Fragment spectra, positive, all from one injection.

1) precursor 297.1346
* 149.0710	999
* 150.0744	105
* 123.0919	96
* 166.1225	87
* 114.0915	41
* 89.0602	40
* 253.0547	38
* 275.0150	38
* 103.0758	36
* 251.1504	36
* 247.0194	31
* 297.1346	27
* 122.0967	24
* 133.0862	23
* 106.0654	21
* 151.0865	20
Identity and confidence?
Tentative composition C15H21O6+. May be an in-source fragment. Some main peaks are unassigned, so the spectrum may be mixed. Eluted at 151 s.

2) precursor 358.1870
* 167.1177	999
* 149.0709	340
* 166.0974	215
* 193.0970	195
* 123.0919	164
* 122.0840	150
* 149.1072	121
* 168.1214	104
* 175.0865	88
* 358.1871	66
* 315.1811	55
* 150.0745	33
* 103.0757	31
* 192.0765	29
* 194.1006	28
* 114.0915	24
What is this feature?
Ion C18H24N5O3+, likely [M+H]+ of C18H23N5O3; structure open. Estimated probability 0.86. Eluted at 150 s.
Fragment ions: 122.0840 C7H10N2+•; 123.0919 C7H11N2+; 149.0709 C8H9N2O+; 149.1072 C9H13N2+; 166.0974 C8H12N3O+; 167.1177 C9H15N2O+; 175.0865 C10H11N2O+; 193.0970 C10H13N2O2+; 315.1811 C17H23N4O2+; 358.1871 C18H24N5O3+ (precursor)

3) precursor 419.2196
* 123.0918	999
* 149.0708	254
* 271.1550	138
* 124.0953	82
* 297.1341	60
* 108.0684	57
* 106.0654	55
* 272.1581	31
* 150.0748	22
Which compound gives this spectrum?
Tentatively Cc1ccc(NC(=O)NC(C)c2ccccn2)cc1NC(=O)NC(C)c1ccccn1 or a related isomer (C23H26N6O2, [M+H]+). Class: Benzene and substituted derivatives. Estimated probability 0.51. Eluted at 148 s.
Fragment ions: 106.0654 C7H8N+; 123.0918 C7H11N2+; 149.0708 C8H9N2O+; 271.1550 C15H19N4O+; 297.1341 C16H17N4O2+

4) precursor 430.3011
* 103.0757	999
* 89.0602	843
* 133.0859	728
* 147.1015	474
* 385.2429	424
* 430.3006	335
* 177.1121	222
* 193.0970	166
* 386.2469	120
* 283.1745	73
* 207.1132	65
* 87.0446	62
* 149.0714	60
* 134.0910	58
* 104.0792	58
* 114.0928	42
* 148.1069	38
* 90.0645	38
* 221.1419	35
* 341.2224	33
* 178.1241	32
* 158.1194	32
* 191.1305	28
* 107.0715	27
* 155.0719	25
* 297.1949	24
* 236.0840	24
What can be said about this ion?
Precursor loses C2H7N to 385.2429. By mass alone: 89.0602 C4H9O2+, 87.0446 C4H7O2+. Possible markers: 89.0602 (polyethylene glycol unit). Eluted at 145 s.

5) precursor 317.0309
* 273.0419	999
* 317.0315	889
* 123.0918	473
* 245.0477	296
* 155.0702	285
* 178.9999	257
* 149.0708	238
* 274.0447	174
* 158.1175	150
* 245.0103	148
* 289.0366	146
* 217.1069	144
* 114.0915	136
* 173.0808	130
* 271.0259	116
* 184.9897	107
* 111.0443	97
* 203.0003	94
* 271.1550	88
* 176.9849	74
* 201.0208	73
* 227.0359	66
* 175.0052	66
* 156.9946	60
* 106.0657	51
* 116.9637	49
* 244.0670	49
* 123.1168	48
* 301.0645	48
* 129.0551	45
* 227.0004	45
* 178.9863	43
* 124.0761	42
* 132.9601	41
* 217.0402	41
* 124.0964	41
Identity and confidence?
Precursor loses CO to 289.0366, CO2 to 273.0419, CH2O2 to 271.0259, C5H8O4 to 184.9897. By mass alone: 106.0657 C7H8N+. Eluted at 150 s.

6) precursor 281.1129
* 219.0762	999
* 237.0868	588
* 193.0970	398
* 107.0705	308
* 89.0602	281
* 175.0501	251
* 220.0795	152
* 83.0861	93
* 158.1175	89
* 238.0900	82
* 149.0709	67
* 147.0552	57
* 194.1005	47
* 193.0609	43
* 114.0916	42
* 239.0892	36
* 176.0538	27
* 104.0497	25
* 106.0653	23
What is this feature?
Candidate ion formulas, none certain: C13H17N2O5+ 0.54. The first would be C13H16N2O5 as [M+H]+. If C13H17N2O5+: peaks explained: 237.0868 C11H13N2O4+, 219.0762 C11H11N2O3+, 193.0970 C10H13N2O2+, 193.0609 C9H9N2O3+, 175.0501 C9H7N2O2+, 149.0709 C8H9N2O+, 147.0552 C8H7N2O+, 114.0916 C6H12NO+, 107.0705 C4H11O3+, 89.0602 C4H9O2+, 83.0861 C6H11+. Eluted at 143 s.

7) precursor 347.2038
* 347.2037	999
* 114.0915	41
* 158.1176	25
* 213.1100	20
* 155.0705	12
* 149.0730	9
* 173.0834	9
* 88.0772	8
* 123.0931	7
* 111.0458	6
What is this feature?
By mass alone: 123.0931 C7H11N2+. Candidate ion formulas, none certain: C13H27N6O5+ 0.37. Eluted at 149 s.

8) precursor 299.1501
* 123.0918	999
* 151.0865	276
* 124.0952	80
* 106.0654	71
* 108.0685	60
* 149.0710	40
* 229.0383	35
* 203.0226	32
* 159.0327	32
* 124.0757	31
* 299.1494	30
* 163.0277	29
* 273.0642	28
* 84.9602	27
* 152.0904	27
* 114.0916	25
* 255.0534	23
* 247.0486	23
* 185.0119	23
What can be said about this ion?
By mass alone: 123.0918 C7H11N2+, 106.0654 C7H8N+. Candidate ion formulas, none certain: C16H19N4O2+ 0.46. Eluted at 142 s.

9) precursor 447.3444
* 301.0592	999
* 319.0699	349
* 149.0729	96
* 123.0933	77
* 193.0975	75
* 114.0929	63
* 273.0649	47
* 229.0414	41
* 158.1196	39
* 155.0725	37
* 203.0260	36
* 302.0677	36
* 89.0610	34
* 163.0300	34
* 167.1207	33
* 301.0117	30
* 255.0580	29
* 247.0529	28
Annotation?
By mass alone: 123.0933 C7H11N2+, 114.0929 C6H12NO+. Eluted at 147 s.

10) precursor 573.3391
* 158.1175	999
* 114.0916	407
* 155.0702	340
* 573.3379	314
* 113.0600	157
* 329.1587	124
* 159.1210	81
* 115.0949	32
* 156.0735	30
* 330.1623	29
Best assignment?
Candidate ion formulas, none certain: C28H49N2O10+ 0.13. Eluted at 151 s.

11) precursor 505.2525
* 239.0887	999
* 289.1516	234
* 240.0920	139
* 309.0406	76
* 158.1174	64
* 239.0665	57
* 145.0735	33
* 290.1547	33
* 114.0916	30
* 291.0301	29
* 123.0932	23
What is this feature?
Candidate ion formulas, none certain: C24H38N2NaO8+ 0.17. Eluted at 147 s.

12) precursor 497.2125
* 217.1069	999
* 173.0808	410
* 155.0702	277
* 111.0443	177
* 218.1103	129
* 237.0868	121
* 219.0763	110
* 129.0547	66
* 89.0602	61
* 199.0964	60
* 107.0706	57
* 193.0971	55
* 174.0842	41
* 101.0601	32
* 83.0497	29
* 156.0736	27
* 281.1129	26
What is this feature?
Reads as magnesium adduct ion (MgC17H37N4O9S+). This scan alone may not settle the call. Estimated probability 0.80. Eluted at 144 s.

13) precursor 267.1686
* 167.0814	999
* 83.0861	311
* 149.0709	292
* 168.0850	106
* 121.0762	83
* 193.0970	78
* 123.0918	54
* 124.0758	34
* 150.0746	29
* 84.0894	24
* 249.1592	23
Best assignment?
Tentative composition C14H23N2O3+. Estimated probability 0.86. Eluted at 146 s.
Fragment ions: 83.0861 C6H11+; 121.0762 C7H9N2+; 123.0918 C7H11N2+; 149.0709 C8H9N2O+; 167.0814 C8H11N2O2+; 193.0970 C10H13N2O2+

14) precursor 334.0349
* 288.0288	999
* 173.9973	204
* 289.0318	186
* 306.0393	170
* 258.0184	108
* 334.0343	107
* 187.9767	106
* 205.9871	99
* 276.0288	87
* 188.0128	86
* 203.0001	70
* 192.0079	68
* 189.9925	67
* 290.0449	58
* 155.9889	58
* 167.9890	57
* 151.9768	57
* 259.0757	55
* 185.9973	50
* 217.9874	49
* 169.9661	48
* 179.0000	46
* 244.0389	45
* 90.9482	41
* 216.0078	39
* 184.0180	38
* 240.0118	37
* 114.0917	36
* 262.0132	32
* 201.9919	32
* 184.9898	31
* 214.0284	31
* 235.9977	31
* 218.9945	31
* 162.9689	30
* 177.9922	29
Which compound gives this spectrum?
Reads as iron adduct ion (FeC11H18O8+). Estimated probability 0.80. Eluted at 147 s.

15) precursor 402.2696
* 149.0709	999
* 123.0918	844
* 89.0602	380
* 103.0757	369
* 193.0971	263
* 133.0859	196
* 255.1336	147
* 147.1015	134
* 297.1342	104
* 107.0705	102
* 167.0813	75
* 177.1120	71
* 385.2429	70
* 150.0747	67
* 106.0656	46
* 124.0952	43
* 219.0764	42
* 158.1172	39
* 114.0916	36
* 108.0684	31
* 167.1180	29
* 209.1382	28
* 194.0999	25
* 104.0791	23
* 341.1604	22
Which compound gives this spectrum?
Ion C17H40NO9+, likely [M+NH4]+ of C17H36O9; structure open. Some main peaks are unassigned, so the spectrum may be mixed. Eluted at 149 s.

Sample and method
Source: Homo sapiens
Instrument: Q Exactive
Preparation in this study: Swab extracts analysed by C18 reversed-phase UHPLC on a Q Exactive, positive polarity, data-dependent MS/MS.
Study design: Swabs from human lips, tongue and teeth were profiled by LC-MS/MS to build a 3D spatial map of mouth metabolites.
Material: mouth swab
Method: C18 RP-UHPLC, Q Exactive, positive mode
Title: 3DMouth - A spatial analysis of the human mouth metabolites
